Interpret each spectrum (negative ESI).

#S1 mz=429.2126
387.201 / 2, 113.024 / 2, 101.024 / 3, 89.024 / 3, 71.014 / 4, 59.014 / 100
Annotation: Likely formula C21H34O9 ([M-H]-, ion C21H33O9-). Collision energy 27.5.
Fragment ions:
  m/z 71.014 C3H3O2-
  m/z 59.014 C2H3O2-

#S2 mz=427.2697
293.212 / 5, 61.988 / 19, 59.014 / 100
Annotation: Tentative composition C23H39O7-. Collision energy 27.5.
Fragment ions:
  m/z 59.014 C2H3O2-

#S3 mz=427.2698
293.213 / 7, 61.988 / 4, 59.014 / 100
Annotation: Tentative composition C23H39O7-. Collision energy 27.5.
Fragment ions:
  m/z 293.213 C18H29O3- (C5H10O4 lost)
  m/z 59.014 C2H3O2-

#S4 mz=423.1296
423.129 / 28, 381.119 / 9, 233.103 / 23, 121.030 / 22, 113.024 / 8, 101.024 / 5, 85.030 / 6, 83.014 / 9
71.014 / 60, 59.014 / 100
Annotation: Likely formula C20H24O10 ([M-H]-, ion C20H23O10-). Collision energy 27.5.
Fragment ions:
  m/z 423.129 precursor
  m/z 381.119 C18H21O9- (C2H2O lost)
  m/z 233.103 C10H17O6- (C10H6O4 lost)
  m/z 121.030 C7H5O2-
  m/z 113.024 C5H5O3-
  m/z 101.024 C4H5O3-
  m/z 85.030 C4H5O2-
  m/z 83.014 C4H3O2-
  m/z 71.014 C3H3O2-
  m/z 59.014 C2H3O2-

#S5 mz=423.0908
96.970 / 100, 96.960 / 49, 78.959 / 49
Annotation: Likely formula C12H25O14P ([M-H]-, ion C12H24O14P-). Collision energy 27.5.
Ranked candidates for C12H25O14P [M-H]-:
  O=P(O)(O)OC(C(O)CO)C(OC1OC(CO)C(O)C(O)C1O)C(O)CO: 12%
  O=P(O)(OCC(O)C(O)C(O)C(O)CO)OC1C(O)C(O)C(O)C(O)C1O: 4%
  something else: 84%
Fragment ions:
  m/z 96.970 H2O4P-
  m/z 78.959 O3P-

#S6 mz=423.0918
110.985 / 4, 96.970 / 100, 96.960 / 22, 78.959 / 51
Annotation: Likely formula C12H25O14P ([M-H]-, ion C12H24O14P-). Collision energy 27.5.
Ranked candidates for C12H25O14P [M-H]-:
  O=P(O)(O)OC(C(O)CO)C(OC1OC(CO)C(O)C(O)C1O)C(O)CO: 12%
  O=P(O)(OCC(O)C(O)C(O)C(O)CO)OC1C(O)C(O)C(O)C(O)C1O: 4%
  something else: 84%
Fragment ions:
  m/z 96.970 H2O4P-
  m/z 78.959 O3P-

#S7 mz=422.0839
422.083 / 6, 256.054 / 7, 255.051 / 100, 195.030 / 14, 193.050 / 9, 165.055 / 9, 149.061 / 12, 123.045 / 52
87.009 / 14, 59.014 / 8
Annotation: Formula candidates: C17H16N3O10- (98% of fragment height). The first would be C17H17N3O10 as [M-H]-. Under C17H16N3O10-: peaks explained: 255.051 C11H11O7-, 195.030 C9H7O5-, 193.050 C10H9O4-, 165.055 C9H9O3-, 149.061 C9H9O2-, 123.045 C7H7O2-, 87.009 C3H3O3-, 59.014 C2H3O2-. Collision energy 27.5.

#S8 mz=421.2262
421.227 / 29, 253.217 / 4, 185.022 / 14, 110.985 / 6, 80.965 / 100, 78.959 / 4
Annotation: [M-H]- of C20H38O7S; best candidate, uncertain: Docusate, CCCCC(CC)COC(=O)CC(C(=O)OCC(CC)CCCC)S(=O)(=O)O. Class: Fatty Acyls. Collision energy 27.5.
Ranked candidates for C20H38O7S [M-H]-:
  Docusate, CCCCC(CC)COC(=O)CC(C(=O)OCC(CC)CCCC)S(=O)(=O)O: 61%
  1,4-dioctoxy-1,4-dioxobutane-2-sulfonic acid, CCCCCCCCOC(=O)CC(C(=O)OCCCCCCCC)S(=O)(=O)O: 11%
  something else: 28%
Fragment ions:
  m/z 421.227 precursor
  m/z 253.217 C16H29O2- (C4H8O5S lost)
  m/z 80.965 HO3S-

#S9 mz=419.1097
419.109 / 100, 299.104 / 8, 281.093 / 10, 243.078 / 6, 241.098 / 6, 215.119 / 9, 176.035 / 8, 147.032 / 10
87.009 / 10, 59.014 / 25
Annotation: Tentative composition C19H19N2O9-. Collision energy 27.5.
Fragment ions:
  m/z 419.109 precursor
  m/z 299.104 C16H15N2O4- (C3H4O5 lost)
  m/z 281.093 C16H13N2O3- (C3H6O6 lost)
  m/z 243.078 C13H11N2O3- (C6H8O6 lost)
  m/z 241.098 C14H13N2O2- (C5H6O7 lost)
  m/z 215.119 C13H15N2O-
  m/z 176.035 C9H6NO3-
  m/z 147.032 C8H5NO2-•
  m/z 87.009 C3H3O3-
  m/z 59.014 C2H3O2-

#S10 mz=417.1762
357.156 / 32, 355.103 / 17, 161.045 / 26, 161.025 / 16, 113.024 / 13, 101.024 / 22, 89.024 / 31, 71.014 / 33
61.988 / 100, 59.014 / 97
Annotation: The ion is C19H29O10-. Collision energy 27.5.
Fragment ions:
  m/z 357.156 C17H25O8- (C2H4O2 lost)
  m/z 355.103 C16H19O9- (C3H10O lost)
  m/z 161.045 C6H9O5-
  m/z 161.025 C9H5O3-
  m/z 113.024 C5H5O3-
  m/z 101.024 C4H5O3-
  m/z 89.024 C3H5O3-
  m/z 71.014 C3H3O2-
  m/z 59.014 C2H3O2-

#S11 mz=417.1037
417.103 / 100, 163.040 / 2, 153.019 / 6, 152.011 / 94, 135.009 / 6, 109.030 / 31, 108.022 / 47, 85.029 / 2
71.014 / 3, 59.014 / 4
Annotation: [M-H]- of C17H22O12; a weak lead is O=C(O)c1cc(OC2OCC(O)C(O)C2OC2OCC(O)(CO)C2O)ccc1O or something close to it. Class: Organooxygen compounds. Collision energy 27.5.
Ranked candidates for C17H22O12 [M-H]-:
  O=C(O)c1cc(OC2OCC(O)C(O)C2OC2OCC(O)(CO)C2O)ccc1O: 30%
  something else: 70%
Fragment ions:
  m/z 417.103 precursor
  m/z 153.019 C7H5O4-
  m/z 152.011 C7H4O4-•
  m/z 109.030 C6H5O2-
  m/z 108.022 C6H4O2-•

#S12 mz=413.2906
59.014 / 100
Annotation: The ion is C23H41O6-. Collision energy 27.5.
Fragment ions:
  m/z 59.014 C2H3O2-

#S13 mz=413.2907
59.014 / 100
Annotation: The ion is C23H41O6-. Collision energy 27.5.
Fragment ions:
  m/z 59.014 C2H3O2-

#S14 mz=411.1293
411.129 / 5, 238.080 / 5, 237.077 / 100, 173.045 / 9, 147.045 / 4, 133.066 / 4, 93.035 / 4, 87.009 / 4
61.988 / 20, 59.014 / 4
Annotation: Tentative composition C19H23O10-. Collision energy 27.5.
Fragment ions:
  m/z 411.129 precursor
  m/z 237.077 C12H13O5- (C7H10O5 lost)
  m/z 173.045 C7H9O5-
  m/z 133.066 C9H9O-

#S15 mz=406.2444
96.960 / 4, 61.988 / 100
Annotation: Formula candidates: C19H36NO8- (61% of fragment height). Collision energy 27.5.

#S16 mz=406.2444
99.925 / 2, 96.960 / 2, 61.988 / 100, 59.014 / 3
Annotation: Formula candidates: C19H36NO8- (58% of fragment height). Collision energy 27.5.

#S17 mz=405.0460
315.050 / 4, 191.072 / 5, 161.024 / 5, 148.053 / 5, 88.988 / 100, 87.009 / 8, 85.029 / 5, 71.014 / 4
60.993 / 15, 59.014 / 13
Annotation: Tentative composition C18H13O11-. Collision energy 27.5.
Fragment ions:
  m/z 161.024 C9H5O3-
  m/z 88.988 C2HO4-
  m/z 87.009 C3H3O3-
  m/z 85.029 C4H5O2-
  m/z 71.014 C3H3O2-
  m/z 60.993 CHO3-
  m/z 59.014 C2H3O2-

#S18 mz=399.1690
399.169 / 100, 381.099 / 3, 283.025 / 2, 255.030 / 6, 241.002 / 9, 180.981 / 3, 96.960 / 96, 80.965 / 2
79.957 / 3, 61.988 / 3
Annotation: Likely formula C16H32O9S ([M-H]-, ion C16H31O9S-). Class: Fatty Acyls. Collision energy 27.5.
Ranked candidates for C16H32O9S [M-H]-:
  CCCCCCCCCCOC1OC(COS(=O)(=O)O)C(O)C(O)C1O (in silico): 13%
  CCCCCCCCCCOC1OC(CO)C(OS(=O)(=O)O)C(O)C1O (in silico): 7%
  something else: 80%
Fragment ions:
  m/z 399.169 precursor
  m/z 241.002 C6H9O8S- (C10H22O lost)
  m/z 96.960 HO4S-

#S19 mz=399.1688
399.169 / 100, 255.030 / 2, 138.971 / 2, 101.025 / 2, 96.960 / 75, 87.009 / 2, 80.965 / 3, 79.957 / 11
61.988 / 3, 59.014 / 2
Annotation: Likely formula C16H32O9S ([M-H]-, ion C16H31O9S-). Class: Fatty Acyls. Collision energy 27.5.
Ranked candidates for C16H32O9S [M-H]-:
  CCCCCCCCCCOC1OC(COS(=O)(=O)O)C(O)C(O)C1O (in silico): 13%
  CCCCCCCCCCOC1OC(CO)C(OS(=O)(=O)O)C(O)C1O (in silico): 7%
  something else: 80%
Fragment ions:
  m/z 399.169 precursor
  m/z 96.960 HO4S-
  m/z 80.965 HO3S-

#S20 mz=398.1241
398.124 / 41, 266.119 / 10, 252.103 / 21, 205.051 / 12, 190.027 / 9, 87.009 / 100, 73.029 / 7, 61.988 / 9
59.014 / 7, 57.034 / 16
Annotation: Likely formula C21H21NO7 ([M-H]-, ion C21H20NO7-). Collision energy 27.5.
Fragment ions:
  m/z 398.124 precursor
  m/z 266.119 C17H16NO2- (C4H4O5 lost)
  m/z 252.103 C16H14NO2- (C5H6O5 lost)
  m/z 205.051 C11H9O4- (C10H11NO3 lost)
  m/z 87.009 C3H3O3-
  m/z 73.029 C3H5O2-
  m/z 59.014 C2H3O2-
  m/z 57.034 C3H5O-

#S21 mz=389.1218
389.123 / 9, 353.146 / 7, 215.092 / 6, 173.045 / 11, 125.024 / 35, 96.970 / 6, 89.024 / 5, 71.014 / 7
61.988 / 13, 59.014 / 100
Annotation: By mass alone: 125.024 C6H5O3-, 89.024 C3H5O3-, 71.014 C3H3O2-, 59.014 C2H3O2-. Collision energy 27.5.

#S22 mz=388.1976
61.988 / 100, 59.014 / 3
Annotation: Tentative composition C18H30NO8-. Collision energy 27.5.

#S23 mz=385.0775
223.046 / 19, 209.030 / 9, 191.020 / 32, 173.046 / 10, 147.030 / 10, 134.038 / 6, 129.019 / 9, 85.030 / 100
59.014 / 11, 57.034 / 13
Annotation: [M-H]- of C16H18O11, probably O-Feruloylgalactaric acid, COc1cc(C=CC(=O)OC(C(=O)O)C(O)C(O)C(O)C(=O)O)ccc1O. Class: Organooxygen compounds. Collision energy 27.5.
Ranked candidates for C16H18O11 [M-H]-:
  O-Feruloylgalactaric acid, COc1cc(C=CC(=O)OC(C(=O)O)C(O)C(O)C(O)C(=O)O)ccc1O: 80%
  something else: 20%
Fragment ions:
  m/z 223.046 C7H11O8- (C9H6O3 lost)
  m/z 209.030 C6H9O8- (piece *OC(C(=O)O)C(O)C(O)C(O)C(=O)O)
  m/z 191.020 C6H7O7- (piece *C(C(=O)O)C(O)C(O)C(O)C(=O)O)
  m/z 173.046 C7H9O5-
  m/z 147.030 C5H7O5-
  m/z 129.019 C5H5O4-
  m/z 85.030 C4H5O2-
  m/z 59.014 C2H3O2- acetate or sugar cross-ring ion
  m/z 57.034 C3H5O-

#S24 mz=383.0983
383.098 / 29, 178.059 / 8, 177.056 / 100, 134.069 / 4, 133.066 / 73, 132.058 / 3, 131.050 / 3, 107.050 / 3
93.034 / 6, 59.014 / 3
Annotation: Likely formula C17H20O10 ([M-H]-, ion C17H19O10-). Collision energy 27.5.
Fragment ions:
  m/z 383.098 precursor
  m/z 177.056 C10H9O3-
  m/z 133.066 C9H9O-
  m/z 93.034 C6H5O-

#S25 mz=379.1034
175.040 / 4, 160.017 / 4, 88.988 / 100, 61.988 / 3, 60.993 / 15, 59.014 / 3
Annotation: Tentative composition C18H19O9-. Collision energy 27.5.
Fragment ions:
  m/z 88.988 C2HO4-
  m/z 60.993 CHO3-

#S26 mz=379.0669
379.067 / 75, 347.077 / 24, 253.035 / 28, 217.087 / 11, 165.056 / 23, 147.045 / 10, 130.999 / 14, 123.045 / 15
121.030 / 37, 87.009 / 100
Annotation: Tentative composition C17H15O10-. Collision energy 27.5.
Ranked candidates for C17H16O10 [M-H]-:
  O=C(O)c1ccc(O)cc1C(=O)OCOOCc1cc(O)ccc1COO: 5%
  3-oxo-2-(2,3,4-triacetyloxybenzoyl)butanoic acid, CC(=O)Oc1ccc(C(=O)C(C(C)=O)C(=O)O)c(OC(C)=O)c1OC(C)=O: 4%
  CC(=O)C(=O)OC1C2OC(=O)C3C2OC1C3C(=O)OC1=C(C)C(C)OC1=O: 3%
  something else: 88%
Fragment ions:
  m/z 379.067 precursor
  m/z 253.035 C11H9O7- (C6H6O3 lost)
  m/z 217.087 C13H13O3- (C4H2O7 lost)
  m/z 165.056 C9H9O3-
  m/z 147.045 C9H7O2-
  m/z 130.999 C4H3O5-
  m/z 123.045 C7H7O2-
  m/z 121.030 C7H5O2-
  m/z 87.009 C3H3O3-

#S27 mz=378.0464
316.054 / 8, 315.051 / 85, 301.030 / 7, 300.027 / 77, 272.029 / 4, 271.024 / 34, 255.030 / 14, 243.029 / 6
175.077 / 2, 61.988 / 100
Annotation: Not annotated. Collision energy 27.5.

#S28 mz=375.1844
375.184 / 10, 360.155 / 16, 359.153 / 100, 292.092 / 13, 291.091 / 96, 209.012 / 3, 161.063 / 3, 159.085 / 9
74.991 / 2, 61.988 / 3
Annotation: Formula candidates: C20H28N2O3P- (60% of fragment height). Collision energy 27.5.

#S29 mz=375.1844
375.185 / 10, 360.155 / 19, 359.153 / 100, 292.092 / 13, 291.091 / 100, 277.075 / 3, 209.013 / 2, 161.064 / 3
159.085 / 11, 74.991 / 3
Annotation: Formula candidates: C20H28N2O3P- (58% of fragment height). Collision energy 27.5.

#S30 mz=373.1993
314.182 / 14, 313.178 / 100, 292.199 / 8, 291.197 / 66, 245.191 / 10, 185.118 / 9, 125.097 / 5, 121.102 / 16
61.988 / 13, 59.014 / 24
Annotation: Precursor loses C2H4O2 to 313.178. By mass alone: 125.097 C8H13O-, 121.102 C9H13-, 59.014 C2H3O2-. Collision energy 27.5.

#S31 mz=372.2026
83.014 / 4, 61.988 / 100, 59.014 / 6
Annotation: Formula candidates: C18H30NO7- (81% of fragment height). By mass alone: 59.014 C2H3O2-. Collision energy 27.5.

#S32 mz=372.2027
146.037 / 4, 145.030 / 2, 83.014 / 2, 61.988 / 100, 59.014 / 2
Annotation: Formula candidates: C18H30NO7- (74% of fragment height). Collision energy 27.5.

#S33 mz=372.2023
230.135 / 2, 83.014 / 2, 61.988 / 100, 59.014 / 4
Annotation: Formula candidates: C18H30NO7- (68% of fragment height). Collision energy 27.5.

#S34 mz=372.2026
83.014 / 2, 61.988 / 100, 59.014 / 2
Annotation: Formula candidates: C18H30NO7- (76% of fragment height). Collision energy 27.5.
